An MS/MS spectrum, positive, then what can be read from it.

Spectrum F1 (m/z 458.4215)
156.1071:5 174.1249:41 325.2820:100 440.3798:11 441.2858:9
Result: Ion formula C27H56NO4+; adduct and structure open. This scan alone may not settle the call. RT 893 s.

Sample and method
Mass spectrometer: LTQ Velos ETD
Method: LC-MS/MS lipidomics, positive mode
Run type: pooled QC
Dataset: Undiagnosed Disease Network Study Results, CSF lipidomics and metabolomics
